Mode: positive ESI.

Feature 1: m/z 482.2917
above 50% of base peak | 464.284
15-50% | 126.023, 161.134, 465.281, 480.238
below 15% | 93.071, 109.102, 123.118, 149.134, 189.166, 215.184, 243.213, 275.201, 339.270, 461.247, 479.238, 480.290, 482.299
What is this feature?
Losses from the precursor: H2O to 464.284. Fragments with one fitting formula: 149.134 C11H17+, 123.118 C9H15+, 109.102 C8H13+, 93.071 C7H9+. RT = 379 s

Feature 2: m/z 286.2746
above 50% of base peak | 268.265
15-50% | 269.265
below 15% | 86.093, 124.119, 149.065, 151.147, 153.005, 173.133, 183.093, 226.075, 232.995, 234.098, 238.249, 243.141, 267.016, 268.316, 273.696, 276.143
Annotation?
Likely formula C17H35NO2 ([M+H]+, ion C17H36NO2+). RT = 387 s.
Peak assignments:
  m/z 151.147 C11H19+
  m/z 268.265 C17H34NO+ (loss of H2O)

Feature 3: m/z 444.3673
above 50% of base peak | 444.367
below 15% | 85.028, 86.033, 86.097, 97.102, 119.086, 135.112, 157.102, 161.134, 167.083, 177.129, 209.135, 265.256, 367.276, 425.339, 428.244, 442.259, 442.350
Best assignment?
Ion formula probably C25H50NO5+. This scan alone may not settle the call. RT = 387 s

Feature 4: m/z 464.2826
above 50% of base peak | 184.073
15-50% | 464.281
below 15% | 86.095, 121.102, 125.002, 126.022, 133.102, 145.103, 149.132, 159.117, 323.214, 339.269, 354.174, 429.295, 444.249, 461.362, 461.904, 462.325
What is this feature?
Fragments with one fitting formula: 159.117 C12H15+, 121.102 C9H13+, 86.095 C5H12N+. RT = 383 s

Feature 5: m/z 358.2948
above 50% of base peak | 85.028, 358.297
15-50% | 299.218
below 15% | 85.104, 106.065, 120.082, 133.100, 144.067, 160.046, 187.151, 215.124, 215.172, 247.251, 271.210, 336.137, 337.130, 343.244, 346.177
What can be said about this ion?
Ion formula probably C20H40NO4+. This scan alone may not settle the call. RT = 394 s

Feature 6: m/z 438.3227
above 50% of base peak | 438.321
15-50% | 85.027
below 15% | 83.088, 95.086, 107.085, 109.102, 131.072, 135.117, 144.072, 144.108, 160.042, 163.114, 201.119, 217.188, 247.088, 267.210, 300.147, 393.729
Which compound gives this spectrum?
Ion formula probably C25H44NO5+. This scan alone may not settle the call. RT = 395 s

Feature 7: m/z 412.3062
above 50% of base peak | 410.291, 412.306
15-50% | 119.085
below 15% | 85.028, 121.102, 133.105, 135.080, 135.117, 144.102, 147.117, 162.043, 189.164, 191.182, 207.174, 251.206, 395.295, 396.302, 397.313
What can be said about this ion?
Ion formula probably C23H42NO5+. This scan alone may not settle the call. RT = 379 s

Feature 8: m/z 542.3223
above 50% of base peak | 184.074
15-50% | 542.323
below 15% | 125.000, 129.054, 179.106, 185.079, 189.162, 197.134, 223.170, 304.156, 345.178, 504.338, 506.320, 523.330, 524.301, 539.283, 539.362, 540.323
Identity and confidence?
Probably LPC 20:5, C28H48NO7P, as [M+H]+. RT = 396 s.
Peak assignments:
  m/z 125.000 C2H6O4P+
  m/z 129.054 C6H9O3+
  m/z 179.106 C11H15O2+
  m/z 189.162 C14H21+
  m/z 197.134 C15H17+
  m/z 223.170 C14H23O2+
  m/z 304.156 C17H22NO4+
  m/z 542.323 precursor

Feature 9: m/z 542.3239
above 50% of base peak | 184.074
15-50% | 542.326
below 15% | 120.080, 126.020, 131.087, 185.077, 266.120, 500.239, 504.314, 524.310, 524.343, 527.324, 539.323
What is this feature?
A weak lead: LPC 20:5, C28H48NO7P, [M+H]+. RT = 398 s.
Peak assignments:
  m/z 120.080 C8H10N+
  m/z 126.020 C5H4NO3+
  m/z 266.120 C17H16NO2+
  m/z 524.310 C28H47NO6P+ (loss of H2O)
  m/z 542.326 precursor

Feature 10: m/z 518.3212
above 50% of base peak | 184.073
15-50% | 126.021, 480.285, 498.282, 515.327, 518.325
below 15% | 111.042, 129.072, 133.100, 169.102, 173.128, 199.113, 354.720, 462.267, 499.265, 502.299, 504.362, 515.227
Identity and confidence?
Likely formula C26H48NO7P ([M+H]+, ion C26H49NO7P+). Class: Glycerophospholipids. This scan alone may not settle the call. RT = 396 s.
Peak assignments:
  m/z 111.042 C6H7O2+
  m/z 133.100 C10H13+
  m/z 169.102 C13H13+
  m/z 184.073 C5H15NO4P+
  m/z 199.113 C14H15O+
  m/z 518.325 precursor

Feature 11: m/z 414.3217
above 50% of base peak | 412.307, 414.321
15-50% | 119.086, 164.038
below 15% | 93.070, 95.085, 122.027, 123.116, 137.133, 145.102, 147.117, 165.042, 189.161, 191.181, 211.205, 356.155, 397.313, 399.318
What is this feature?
Ion formula probably C23H44NO5+. RT = 397 s

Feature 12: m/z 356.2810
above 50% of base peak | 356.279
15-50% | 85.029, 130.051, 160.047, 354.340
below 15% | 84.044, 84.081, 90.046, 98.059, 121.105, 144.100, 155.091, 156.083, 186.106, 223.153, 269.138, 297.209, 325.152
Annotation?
Ion formula probably C20H38NO4+. RT = 380 s

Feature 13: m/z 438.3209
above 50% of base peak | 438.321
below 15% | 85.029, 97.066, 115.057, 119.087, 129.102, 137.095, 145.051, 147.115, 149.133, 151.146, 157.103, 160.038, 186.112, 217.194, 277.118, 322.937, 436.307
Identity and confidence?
Ion formula probably C25H44NO5+. This scan alone may not settle the call. RT = 397 s

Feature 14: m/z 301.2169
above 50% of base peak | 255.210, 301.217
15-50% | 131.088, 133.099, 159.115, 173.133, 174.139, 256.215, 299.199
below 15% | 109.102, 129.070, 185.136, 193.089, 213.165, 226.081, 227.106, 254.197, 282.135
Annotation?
Composition C20H29O2+; not identified further. RT = 391 s

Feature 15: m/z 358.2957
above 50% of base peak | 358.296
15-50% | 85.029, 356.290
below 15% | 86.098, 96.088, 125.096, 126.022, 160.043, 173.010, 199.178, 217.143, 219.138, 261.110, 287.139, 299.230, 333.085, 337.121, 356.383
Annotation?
Ion formula probably C20H40NO4+. This scan alone may not settle the call. RT = 397 s

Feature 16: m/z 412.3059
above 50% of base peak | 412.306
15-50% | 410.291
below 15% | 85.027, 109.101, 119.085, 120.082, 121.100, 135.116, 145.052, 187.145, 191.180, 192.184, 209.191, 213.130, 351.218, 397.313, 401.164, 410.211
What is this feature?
Ion formula probably C23H42NO5+. This scan alone may not settle the call. RT = 381 s.
Peak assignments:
  m/z 85.027 C4H5O2+
  m/z 109.101 C8H13+
  m/z 119.085 C9H11+
  m/z 120.082 C8H10N+
  m/z 121.100 C9H13+
  m/z 135.116 C10H15+
  m/z 191.180 C14H23+
  m/z 209.191 C14H25O+
  m/z 412.306 precursor

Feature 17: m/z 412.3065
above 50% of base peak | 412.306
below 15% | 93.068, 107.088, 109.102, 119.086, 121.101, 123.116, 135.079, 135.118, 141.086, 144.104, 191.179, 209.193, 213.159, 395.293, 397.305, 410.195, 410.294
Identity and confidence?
Ion formula probably C23H42NO5+. RT = 383 s

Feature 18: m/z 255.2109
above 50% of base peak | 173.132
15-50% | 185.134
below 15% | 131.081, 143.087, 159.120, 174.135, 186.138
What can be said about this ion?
Ranked ion formulas (unconfirmed): C19H27+, score 0.50. Assuming C19H27+: fragments: 185.134 C14H17+, 173.132 C13H17+, 143.087 C11H11+. RT = 389 s

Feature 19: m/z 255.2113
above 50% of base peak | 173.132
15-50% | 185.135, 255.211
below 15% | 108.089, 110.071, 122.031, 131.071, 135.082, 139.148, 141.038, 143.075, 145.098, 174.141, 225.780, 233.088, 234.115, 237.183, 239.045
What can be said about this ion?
Fragments with one fitting formula: 139.148 C10H19+. Ranked ion formulas (unconfirmed): C19H27+, score 0.20. RT = 388 s

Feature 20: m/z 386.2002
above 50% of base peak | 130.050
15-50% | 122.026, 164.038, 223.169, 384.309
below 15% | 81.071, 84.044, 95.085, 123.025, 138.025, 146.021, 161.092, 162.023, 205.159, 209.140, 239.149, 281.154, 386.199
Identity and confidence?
Ion formula probably C19H32NO5S+. RT = 381 s.
Peak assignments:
  m/z 81.071 C6H9+
  m/z 84.044 C4H6NO+
  m/z 95.085 C7H11+
  m/z 122.026 C3H8NO2S+
  m/z 123.025 C7H7S+
  m/z 130.050 C5H8NO3+
  m/z 162.023 C5H8NO3S+
  m/z 164.038 C5H10NO3S+
  m/z 205.159 C14H21O+
  m/z 209.140 C9H21O5+
  m/z 223.169 C14H23O2+
  m/z 239.149 C14H23OS+
  m/z 281.154 C19H21O2+
  m/z 386.199 precursor

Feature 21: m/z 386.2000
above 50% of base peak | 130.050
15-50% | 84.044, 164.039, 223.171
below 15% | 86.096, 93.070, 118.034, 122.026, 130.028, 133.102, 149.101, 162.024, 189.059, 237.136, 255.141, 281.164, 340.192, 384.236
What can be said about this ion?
Likely formula C19H31NO5S ([M+H]+, ion C19H32NO5S+). Class: Carboxylic acids and derivatives. RT = 382 s.
Peak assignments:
  m/z 84.044 C4H6NO+
  m/z 86.096 C5H12N+
  m/z 93.070 C7H9+
  m/z 122.026 C3H8NO2S+
  m/z 130.050 C5H8NO3+
  m/z 133.102 C10H13+
  m/z 149.101 C7H17OS+
  m/z 164.039 C5H10NO3S+
  m/z 189.059 C8H13O3S+
  m/z 223.171 C14H23O2+
  m/z 255.141 C14H23O2S+
  m/z 340.192 C18H30NO3S+ (loss of CH2O2)

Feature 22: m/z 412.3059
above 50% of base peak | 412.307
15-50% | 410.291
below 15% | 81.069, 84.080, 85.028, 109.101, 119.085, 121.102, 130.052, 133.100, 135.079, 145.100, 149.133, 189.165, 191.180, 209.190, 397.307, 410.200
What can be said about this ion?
Ion formula probably C23H42NO5+. RT = 382 s

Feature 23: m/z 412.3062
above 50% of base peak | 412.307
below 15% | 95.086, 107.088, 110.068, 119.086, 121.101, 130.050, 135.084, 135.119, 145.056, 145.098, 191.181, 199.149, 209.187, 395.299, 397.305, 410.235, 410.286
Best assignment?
Ion formula probably C23H42NO5+. RT = 390 s

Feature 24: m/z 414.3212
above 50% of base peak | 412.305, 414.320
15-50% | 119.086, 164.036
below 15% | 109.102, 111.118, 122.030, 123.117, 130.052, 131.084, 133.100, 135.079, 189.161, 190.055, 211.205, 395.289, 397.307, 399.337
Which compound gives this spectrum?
Ion formula probably C23H44NO5+. The call may need more than this one scan. RT = 396 s

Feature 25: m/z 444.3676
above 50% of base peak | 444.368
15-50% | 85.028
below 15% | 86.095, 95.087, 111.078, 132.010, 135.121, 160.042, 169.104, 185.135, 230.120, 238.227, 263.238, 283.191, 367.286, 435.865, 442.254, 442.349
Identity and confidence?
Ion formula probably C25H50NO5+. RT = 389 s.
Peak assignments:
  m/z 85.028 C4H5O2+
  m/z 86.095 C5H12N+
  m/z 95.087 C7H11+
  m/z 367.286 C22H39O4+ (loss of C3H11NO)
  m/z 444.368 precursor

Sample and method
Organism or sample type: Mus musculus
Mass spectrometer: maXis
Preparation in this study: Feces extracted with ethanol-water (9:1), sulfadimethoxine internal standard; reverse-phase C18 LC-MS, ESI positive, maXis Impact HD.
This injection: method: reverse phase C18, ESI positive, maXis Impact HD; antibiotics: ampicillin, vancomycin, neomycin, metronidazole; extract: ethanol-water (9:1); treatment: high-fat diet; material: feces; genotype: Cd8a knockout; time: 11 months; strain: C57Bl/6; health: NASH, obesity, HCC,CD8KO, ABX
Dataset: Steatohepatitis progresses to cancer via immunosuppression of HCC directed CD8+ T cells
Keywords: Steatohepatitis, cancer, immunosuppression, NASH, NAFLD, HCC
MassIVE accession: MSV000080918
